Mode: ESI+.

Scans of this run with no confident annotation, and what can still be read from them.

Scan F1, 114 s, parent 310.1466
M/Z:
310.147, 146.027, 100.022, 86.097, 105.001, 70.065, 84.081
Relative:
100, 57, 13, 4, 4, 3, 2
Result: Likely formula C16H23NO3S ([M+H]+, ion C16H24NO3S+). This scan alone may not settle the call. (p = 0.74).
Peak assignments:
  m/z 70.065 C4H8N+
  m/z 86.097 C5H12N+
  m/z 100.022 C4H6NS+
  m/z 105.001 C3H5O2S+
  m/z 146.027 C5H8NO2S+
  m/z 310.147 precursor

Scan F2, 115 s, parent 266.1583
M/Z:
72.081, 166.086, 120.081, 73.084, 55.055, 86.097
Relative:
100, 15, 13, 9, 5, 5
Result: [M+H]+ of C14H20N2O3; a weak lead is Valylphenylalanine, CC(C)C(N)C(=O)NC(Cc1ccccc1)C(=O)O or something close to it. Class: Carboxylic acids and derivatives. The selected precursor is its M+1 isotope peak. (p = 0.67)

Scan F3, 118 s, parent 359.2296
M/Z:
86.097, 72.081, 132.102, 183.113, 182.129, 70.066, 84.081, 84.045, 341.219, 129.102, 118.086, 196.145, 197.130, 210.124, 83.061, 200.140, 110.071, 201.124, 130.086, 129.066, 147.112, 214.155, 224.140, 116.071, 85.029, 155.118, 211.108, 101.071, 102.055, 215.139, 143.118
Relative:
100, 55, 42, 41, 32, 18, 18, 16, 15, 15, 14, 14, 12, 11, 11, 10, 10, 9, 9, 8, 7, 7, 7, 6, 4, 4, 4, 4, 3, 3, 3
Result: [M+H]+ of C16H30N4O5; a weak lead is Gln-Val-Leu, CC(C)CC(NC(=O)C(NC(=O)C(N)CCC(N)=O)C(C)C)C(=O)O or something close to it. (p = 0.51).
Chance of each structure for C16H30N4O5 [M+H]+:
  Gln-Val-Leu, CC(C)CC(NC(=O)C(NC(=O)C(N)CCC(N)=O)C(C)C)C(=O)O, p=0.33
  Gln-Val-Ile, CCC(C)C(NC(=O)C(NC(=O)C(N)CCC(N)=O)C(C)C)C(=O)O, p=0.12
  something else, p=0.55
Peak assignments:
  m/z 70.066 C4H8N+
  m/z 72.081 C4H10N+
  m/z 83.061 C4H7N2+
  m/z 84.045 C4H6NO+
  m/z 84.081 C5H10N+
  m/z 86.097 C5H12N+
  m/z 110.071 C5H8N3+
  m/z 116.071 C5H10NO2+
  m/z 118.086 C5H12NO2+
  m/z 129.066 C5H9N2O2+
  m/z 129.102 C6H13N2O+
  m/z 130.086 C6H12NO2+
  m/z 132.102 C6H14NO2+
  m/z 147.112 C6H15N2O2+
  m/z 182.129 C9H16N3O+
  m/z 183.113 C9H15N2O2+
  m/z 196.145 C10H18N3O+
  m/z 197.130 C10H17N2O2+
  m/z 200.140 C9H18N3O2+
  m/z 201.124 C9H17N2O3+
  m/z 210.124 C10H16N3O2+
  m/z 214.155 C10H20N3O2+
  m/z 341.219 C16H29N4O4+ (H2O lost)

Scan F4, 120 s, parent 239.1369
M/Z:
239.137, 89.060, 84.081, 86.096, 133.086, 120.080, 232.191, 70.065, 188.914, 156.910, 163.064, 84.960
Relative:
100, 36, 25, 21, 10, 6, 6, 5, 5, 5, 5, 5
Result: Likely formula C10H20N2O3 ([M+Na]+, ion C10H20N2NaO3+). Class: Carboxylic acids and derivatives. This ion alone may not settle the call. (p = 0.86).
Peak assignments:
  m/z 70.065 C4H8N+
  m/z 84.081 C5H10N+
  m/z 86.096 C5H12N+
  m/z 89.060 C4H9O2+
  m/z 120.080 C8H10N+
  m/z 133.086 C6H13O3+
  m/z 239.137 precursor

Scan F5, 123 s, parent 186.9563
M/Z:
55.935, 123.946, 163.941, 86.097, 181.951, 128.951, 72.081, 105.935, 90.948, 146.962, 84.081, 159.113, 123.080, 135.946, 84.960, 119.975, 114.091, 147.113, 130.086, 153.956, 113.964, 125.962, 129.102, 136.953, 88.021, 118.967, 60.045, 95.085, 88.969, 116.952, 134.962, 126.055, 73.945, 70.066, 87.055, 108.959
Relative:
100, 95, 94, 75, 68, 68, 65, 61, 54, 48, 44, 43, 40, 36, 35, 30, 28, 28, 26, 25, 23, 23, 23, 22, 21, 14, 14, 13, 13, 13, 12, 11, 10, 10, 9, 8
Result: Likely inorganic or metal-containing ion. (p = 0.80)

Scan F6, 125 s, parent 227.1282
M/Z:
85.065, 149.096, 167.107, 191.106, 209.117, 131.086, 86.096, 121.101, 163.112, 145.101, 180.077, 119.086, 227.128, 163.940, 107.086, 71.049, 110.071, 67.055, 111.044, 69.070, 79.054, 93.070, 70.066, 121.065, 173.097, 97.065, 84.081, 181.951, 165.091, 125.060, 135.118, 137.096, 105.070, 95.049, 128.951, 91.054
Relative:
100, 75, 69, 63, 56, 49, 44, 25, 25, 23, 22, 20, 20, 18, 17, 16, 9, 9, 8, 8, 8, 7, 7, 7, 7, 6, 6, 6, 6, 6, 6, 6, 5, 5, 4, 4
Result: Neutral losses: H2O to 209.117, 2 H2O to 191.106, C2H4O2 to 167.107, CH2O2 + H2O to 163.112. Fragments with one fitting formula: 163.112 C11H15O+, 149.096 C10H13O+, 135.118 C10H15+, 125.060 C7H9O2+, 121.101 C9H13+, 119.086 C9H11+, 111.044 C6H7O2+, 107.086 C8H11+, 97.065 C6H9O+, 93.070 C7H9+, 86.096 C5H12N+, 85.065 C5H9O+, 84.081 C5H10N+, 79.054 C6H7+, 71.049 C4H7O+, 70.066 C4H8N+, 69.070 C5H9+, 67.055 C5H7+. Possible markers: 86.096 (leucine or isoleucine immonium).

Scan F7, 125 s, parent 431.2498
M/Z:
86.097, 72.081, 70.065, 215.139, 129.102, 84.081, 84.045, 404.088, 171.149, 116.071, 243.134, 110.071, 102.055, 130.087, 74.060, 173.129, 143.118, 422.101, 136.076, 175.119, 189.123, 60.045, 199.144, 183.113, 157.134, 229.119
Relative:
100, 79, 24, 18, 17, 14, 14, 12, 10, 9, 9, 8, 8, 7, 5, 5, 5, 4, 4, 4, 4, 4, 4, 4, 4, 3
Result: [M+H]+ of C19H34N4O7; a weak lead is CCC(C)C(N)C(=O)NC(C)C(=O)NC(C(=O)NC(CCC(=O)O)C(=O)O)C(C)C or something close to it. (p = 0.51).
Peak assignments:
  m/z 70.065 C4H8N+
  m/z 72.081 C4H10N+
  m/z 74.060 C3H8NO+
  m/z 84.045 C4H6NO+
  m/z 84.081 C5H10N+
  m/z 86.097 C5H12N+
  m/z 102.055 C4H8NO2+
  m/z 110.071 C5H8N3+
  m/z 116.071 C5H10NO2+
  m/z 129.102 C6H13N2O+
  m/z 130.087 C6H12NO2+
  m/z 136.076 C8H10NO+
  m/z 143.118 C7H15N2O+
  m/z 171.149 C9H19N2O+
  m/z 173.129 C8H17N2O2+
  m/z 175.119 C6H15N4O2+
  m/z 189.123 C8H17N2O3+
  m/z 215.139 C10H19N2O3+
  m/z 243.134 C11H19N2O4+

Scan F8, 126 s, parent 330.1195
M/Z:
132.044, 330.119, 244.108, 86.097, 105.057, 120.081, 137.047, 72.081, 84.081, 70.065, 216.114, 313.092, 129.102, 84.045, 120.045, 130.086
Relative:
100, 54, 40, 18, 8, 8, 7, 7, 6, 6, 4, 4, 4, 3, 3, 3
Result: Fragments with one fitting formula: 120.081 C8H10N+, 86.097 C5H12N+, 84.081 C5H10N+, 72.081 C4H10N+, 70.065 C4H8N+. Possible markers: 86.097 (leucine or isoleucine immonium).

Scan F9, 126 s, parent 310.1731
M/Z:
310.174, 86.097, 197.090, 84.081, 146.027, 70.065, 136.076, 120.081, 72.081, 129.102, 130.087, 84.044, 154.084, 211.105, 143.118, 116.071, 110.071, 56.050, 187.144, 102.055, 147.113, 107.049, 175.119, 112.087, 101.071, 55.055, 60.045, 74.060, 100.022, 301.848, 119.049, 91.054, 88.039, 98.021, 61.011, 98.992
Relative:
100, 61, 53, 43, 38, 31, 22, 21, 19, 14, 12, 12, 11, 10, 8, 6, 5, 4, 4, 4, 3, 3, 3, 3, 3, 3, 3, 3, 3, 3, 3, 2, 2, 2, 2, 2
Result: Likely formula C13H25N3O4 ([M+Na]+, ion C13H25N3NaO4+). (p = 0.76).
Peak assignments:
  m/z 55.055 C4H7+
  m/z 56.050 C3H6N+
  m/z 60.045 C2H6NO+
  m/z 70.065 C4H8N+
  m/z 72.081 C4H10N+
  m/z 74.060 C3H8NO+
  m/z 84.044 C4H6NO+
  m/z 84.081 C5H10N+
  m/z 86.097 C5H12N+
  m/z 88.039 C3H6NO2+
  m/z 91.054 C7H7+
  m/z 101.071 C4H9N2O+
  m/z 102.055 C4H8NO2+
  m/z 107.049 C7H7O+
  m/z 110.071 C5H8N3+
  m/z 112.087 C5H10N3+
  m/z 116.071 C5H10NO2+
  m/z 119.049 C8H7O+
  m/z 120.081 C8H10N+
  m/z 129.102 C6H13N2O+
  m/z 130.087 C6H12NO2+
  m/z 136.076 C8H10NO+
  m/z 143.118 C7H15N2O+
  m/z 147.113 C6H15N2O2+
  m/z 154.084 C6H13NNaO2+
  m/z 187.144 C9H19N2O2+
  m/z 197.090 C7H14N2NaO3+
  m/z 211.105 C8H16N2NaO3+ (C5H9NO lost)
  m/z 310.174 precursor

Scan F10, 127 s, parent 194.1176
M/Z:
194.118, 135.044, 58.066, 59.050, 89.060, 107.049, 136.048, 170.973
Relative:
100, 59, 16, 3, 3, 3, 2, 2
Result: [M]+ of C11H16NO2; best candidate, uncertain: (4-carboxyphenyl)methyl-trimethylazanium, C[N+](C)(C)Cc1ccc(C(=O)O)cc1. (p = 0.57).
Chance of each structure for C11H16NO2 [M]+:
  (4-carboxyphenyl)methyl-trimethylazanium, C[N+](C)(C)Cc1ccc(C(=O)O)cc1, p=0.57
  (3-carboxyphenyl)methyl-trimethylazanium, C[N+](C)(C)Cc1cccc(C(=O)O)c1, p=0.06
  something else, p=0.37
Peak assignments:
  m/z 58.066 C3H8N+
  m/z 59.050 C3H7O+
  m/z 107.049 C7H7O+ (C4H9NO lost)
  m/z 135.044 C8H7O2+ (C3H9N lost)
  m/z 194.118 precursor

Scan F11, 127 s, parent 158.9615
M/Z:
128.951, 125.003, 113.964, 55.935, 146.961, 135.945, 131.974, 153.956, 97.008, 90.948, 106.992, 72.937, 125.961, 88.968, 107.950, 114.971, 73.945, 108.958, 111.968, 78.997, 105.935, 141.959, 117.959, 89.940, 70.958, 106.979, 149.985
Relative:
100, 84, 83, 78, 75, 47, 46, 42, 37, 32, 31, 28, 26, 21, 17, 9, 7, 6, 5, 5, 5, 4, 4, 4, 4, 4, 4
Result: Likely inorganic or metal-containing ion. (p = 0.80)

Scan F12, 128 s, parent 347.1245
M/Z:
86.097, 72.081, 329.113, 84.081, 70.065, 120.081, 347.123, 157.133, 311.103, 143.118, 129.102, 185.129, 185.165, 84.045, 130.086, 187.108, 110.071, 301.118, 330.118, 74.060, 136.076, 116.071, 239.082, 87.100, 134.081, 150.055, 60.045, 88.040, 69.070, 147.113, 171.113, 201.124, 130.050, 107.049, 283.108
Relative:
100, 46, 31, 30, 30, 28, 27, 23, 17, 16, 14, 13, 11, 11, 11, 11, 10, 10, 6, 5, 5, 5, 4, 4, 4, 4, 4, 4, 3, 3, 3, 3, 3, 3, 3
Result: Ion formula probably C17H19N2O6+. This scan alone may not settle the call. (p = 0.67).
Chance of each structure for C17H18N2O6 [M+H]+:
  O=C(O)c1cc2c([nH]c3ccccc32)c(C(O)CC(O)C(O)CO)n1 (in silico), p=0.08
  O=C(O)C(O)CC(O)C(O)C(O)c1nccc2c1[nH]c1ccccc12 (in silico), p=0.03
  something else, p=0.89
Peak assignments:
  m/z 70.065 C4H8N+
  m/z 72.081 C4H10N+
  m/z 74.060 C3H8NO+
  m/z 84.045 C4H6NO+
  m/z 84.081 C5H10N+
  m/z 86.097 C5H12N+
  m/z 116.071 C5H10NO2+
  m/z 120.081 C8H10N+
  m/z 129.102 C6H13N2O+
  m/z 130.086 C6H12NO2+
  m/z 134.081 C5H12NO3+
  m/z 136.076 C8H10NO+
  m/z 150.055 C8H8NO2+
  m/z 239.082 C14H11N2O2+
  m/z 301.118 C16H17N2O4+ (CH2O2 lost)
  m/z 311.103 C17H15N2O4+ (2 H2O lost)
  m/z 329.113 C17H17N2O5+ (H2O lost)
  m/z 347.123 precursor

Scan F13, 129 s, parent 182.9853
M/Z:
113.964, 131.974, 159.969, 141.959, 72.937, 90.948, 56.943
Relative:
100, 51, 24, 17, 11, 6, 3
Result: Likely inorganic or metal-containing ion. (p = 0.80)

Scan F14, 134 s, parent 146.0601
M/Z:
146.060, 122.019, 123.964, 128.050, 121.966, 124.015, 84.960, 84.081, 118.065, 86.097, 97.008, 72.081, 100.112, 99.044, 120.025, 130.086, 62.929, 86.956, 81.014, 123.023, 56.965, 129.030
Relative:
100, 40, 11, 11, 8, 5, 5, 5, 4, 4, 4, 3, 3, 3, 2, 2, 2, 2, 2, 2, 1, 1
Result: Ion formula probably C9H8NO+.

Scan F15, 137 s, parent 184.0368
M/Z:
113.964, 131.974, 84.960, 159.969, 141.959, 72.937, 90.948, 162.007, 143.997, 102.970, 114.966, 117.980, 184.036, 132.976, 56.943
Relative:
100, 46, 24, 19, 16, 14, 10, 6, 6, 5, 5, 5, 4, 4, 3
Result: Likely inorganic or metal-containing ion. (p = 0.80)

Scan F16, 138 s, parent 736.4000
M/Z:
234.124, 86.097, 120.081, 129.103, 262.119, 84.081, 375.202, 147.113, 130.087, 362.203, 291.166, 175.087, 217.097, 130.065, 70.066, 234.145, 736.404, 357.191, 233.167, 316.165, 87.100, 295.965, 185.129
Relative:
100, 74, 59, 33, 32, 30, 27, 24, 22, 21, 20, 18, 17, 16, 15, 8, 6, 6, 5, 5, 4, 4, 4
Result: Ion formula probably C33H54N9O10+. Class: Polypeptides. (p = 0.87).
Peak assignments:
  m/z 70.066 C4H8N+
  m/z 84.081 C5H10N+
  m/z 86.097 C5H12N+
  m/z 120.081 C8H10N+
  m/z 129.103 C6H13N2O+
  m/z 130.065 C9H8N+
  m/z 130.087 C6H12NO2+
  m/z 147.113 C6H15N2O2+
  m/z 175.087 C10H11N2O+
  m/z 217.097 C12H13N2O2+
  m/z 234.124 C12H16N3O2+
  m/z 234.145 C9H20N3O4+
  m/z 262.119 C13H16N3O3+
  m/z 316.165 C17H22N3O3+
  m/z 736.404 precursor
